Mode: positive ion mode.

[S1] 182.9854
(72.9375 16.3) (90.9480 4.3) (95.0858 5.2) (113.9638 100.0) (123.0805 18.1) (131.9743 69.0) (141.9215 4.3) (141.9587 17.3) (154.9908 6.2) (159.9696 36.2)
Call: Reads as inorganic or metal-containing ion. Retention 4.1 min.

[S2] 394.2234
(80.9481 12.9) (135.0806 52.0)(C9H11O+) (209.1175 100.0)(C12H17O3+ (piece *C(C)(C)c1ccc(OCC(O)CO)cc1)) (210.1217 6.4)
Call: [M+NH4]+ of C21H28O6, probably Bisphenol A bis(2,3-dihydroxypropyl) ether, CC(C)(c1ccc(OCC(O)CO)cc1)c1ccc(OCC(O)CO)cc1. Class: Benzene and substituted derivatives. Retention 4.0 min.
Chance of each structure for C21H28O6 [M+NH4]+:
Bisphenol A bis(2,3-dihydroxypropyl) ether, CC(C)(c1ccc(OCC(O)CO)cc1)c1ccc(OCC(O)CO)cc1 90%
something else 10%

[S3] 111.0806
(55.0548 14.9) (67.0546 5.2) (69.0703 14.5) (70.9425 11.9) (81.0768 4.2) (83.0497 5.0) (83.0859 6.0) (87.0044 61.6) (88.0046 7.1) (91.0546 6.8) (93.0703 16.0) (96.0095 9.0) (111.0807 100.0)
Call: The ion is C7H11O+. Retention 3.8 min.

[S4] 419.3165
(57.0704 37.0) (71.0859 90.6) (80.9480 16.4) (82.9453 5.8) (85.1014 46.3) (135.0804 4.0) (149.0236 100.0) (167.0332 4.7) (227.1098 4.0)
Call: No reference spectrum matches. Formula candidates: C26H43O4+, score 0.88. The first would be C26H42O4 as [M+H]+. Under C26H43O4+: fragment formulas: 167.0332 C8H7O4+, 149.0236 C8H5O3+, 135.0804 C9H11O+, 85.1014 C6H13+, 71.0859 C5H11+, 57.0704 C4H9+. Retention 3.9 min.

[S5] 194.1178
(58.0657 15.3)(C3H8N+) (84.9600 2.8) (107.0491 3.2)(C7H7O+) (109.9587 2.5) (135.0442 47.0)(C8H7O2+) (194.1178 100.0)(C11H16NO2+ (precursor))
Call: C11H16NO2+; most likely C11H16NO2 as [M]+. No structure assigned. Retention 4.1 min.
Chance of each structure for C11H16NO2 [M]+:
(4-carboxyphenyl)methyl-trimethylazanium, C[N+](C)(C)Cc1ccc(C(=O)O)cc1 55%
(3-carboxyphenyl)methyl-trimethylazanium, C[N+](C)(C)Cc1cccc(C(=O)O)c1 6%
something else 39%

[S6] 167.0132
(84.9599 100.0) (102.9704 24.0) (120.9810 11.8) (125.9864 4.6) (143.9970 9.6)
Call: Reads as inorganic or metal-containing ion. Retention 3.9 min.

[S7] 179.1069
(58.0657 9.5) (91.0542 9.7)(C7H7+) (105.0700 6.8)(C8H9+) (109.1016 4.4)(C8H13+) (113.9637 9.3) (119.0492 27.6)(C8H7O+) (119.0863 4.7)(C9H11+) (121.1011 7.7)(C9H13+) (123.0811 5.2)(C8H11O+) (123.1164 5.3)(C9H15+) (128.9506 8.8) (131.9747 10.7) (133.1019 5.3)(C10H13+) (137.0962 33.7)(C9H13O+) (146.9617 13.5) (151.1116 6.5)(C10H15O+) (151.9034 4.2) (161.0965 9.7)(C11H13O+) (161.8745 4.6) (179.1069 100.0)(C11H15O2+ (precursor))
Call: C11H15O2+; most likely C11H14O2 as [M+H]+. No structure assigned. Retention 4.2 min.
Chance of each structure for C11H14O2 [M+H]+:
Pestalafuranone F, CC=CC1=C(C=CCC)COC1=O 16%
something else 84%

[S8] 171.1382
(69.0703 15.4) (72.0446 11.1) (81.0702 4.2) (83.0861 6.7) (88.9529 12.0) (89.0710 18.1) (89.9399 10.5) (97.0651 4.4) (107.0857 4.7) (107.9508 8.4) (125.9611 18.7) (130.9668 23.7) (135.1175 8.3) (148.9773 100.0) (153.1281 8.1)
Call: The ion is C10H19O2+. Much of the strong signal is not assigned to this ion. Retention 4.1 min.

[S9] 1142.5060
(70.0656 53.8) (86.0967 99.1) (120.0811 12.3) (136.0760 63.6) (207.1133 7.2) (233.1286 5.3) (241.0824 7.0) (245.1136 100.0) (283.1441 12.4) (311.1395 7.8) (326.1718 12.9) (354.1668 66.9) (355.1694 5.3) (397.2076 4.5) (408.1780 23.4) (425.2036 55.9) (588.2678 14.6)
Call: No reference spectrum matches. Formula: undetermined. Low-mass fragments fit 136.0760 C8H10NO+, 120.0811 C8H10N+, 86.0967 C5H12N+, 70.0656 C4H8N+. Retention 3.8 min.

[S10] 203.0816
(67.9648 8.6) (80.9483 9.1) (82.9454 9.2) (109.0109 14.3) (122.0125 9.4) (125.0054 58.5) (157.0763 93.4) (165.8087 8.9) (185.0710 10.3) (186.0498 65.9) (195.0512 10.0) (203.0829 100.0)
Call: C11H11N2O2+; most likely C11H10N2O2 as [M+H]+. No structure assigned. Retention 4.0 min.

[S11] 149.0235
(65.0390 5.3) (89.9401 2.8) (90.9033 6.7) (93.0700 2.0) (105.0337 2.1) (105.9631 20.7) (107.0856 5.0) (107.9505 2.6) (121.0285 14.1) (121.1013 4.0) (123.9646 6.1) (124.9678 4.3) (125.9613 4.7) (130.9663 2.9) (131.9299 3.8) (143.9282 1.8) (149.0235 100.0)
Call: Best ion formula, uncertain: C8H5O3+. Retention 4.1 min.

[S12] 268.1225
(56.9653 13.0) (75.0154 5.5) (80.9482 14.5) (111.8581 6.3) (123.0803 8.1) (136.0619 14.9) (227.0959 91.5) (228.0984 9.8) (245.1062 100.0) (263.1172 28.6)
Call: Reads as metal adduct ion. Retention 4.1 min.

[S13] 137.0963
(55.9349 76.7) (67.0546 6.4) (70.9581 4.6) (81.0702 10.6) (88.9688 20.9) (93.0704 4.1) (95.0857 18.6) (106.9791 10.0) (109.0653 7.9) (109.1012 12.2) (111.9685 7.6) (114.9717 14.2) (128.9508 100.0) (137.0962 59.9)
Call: The ion is C9H13O+. Another ion of the same compound would help confirm this. Much of the strong signal is not assigned to this ion. Retention 3.9 min.

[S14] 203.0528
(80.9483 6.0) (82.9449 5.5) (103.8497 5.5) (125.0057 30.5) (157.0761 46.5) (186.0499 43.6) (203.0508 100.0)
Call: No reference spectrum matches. Formula: undetermined. Losses from the precursor: C6H6 to 125.0057. Low-mass fragments fit 157.0761 C10H9N2+. Retention 4.0 min.

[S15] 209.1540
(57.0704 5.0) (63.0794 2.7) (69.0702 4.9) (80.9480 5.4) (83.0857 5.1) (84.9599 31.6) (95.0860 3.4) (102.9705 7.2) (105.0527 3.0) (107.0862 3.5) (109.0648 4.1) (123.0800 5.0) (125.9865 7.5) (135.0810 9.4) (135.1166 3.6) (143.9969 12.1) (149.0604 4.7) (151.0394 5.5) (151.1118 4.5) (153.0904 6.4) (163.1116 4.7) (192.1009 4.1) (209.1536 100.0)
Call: C13H21O2+; most likely C13H20O2 as [M+H]+. No structure assigned. Retention 4.2 min.

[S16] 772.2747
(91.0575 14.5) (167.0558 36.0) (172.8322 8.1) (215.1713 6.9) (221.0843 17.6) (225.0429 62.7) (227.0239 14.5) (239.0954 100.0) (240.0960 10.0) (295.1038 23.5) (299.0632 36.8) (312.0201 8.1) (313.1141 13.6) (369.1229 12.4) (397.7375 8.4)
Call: Reads as siloxane background ion. Retention 4.3 min.

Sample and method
Acquired on: Q Exactive
Run type: medium control
Dataset: Cheese culture extracts 20190516
Repository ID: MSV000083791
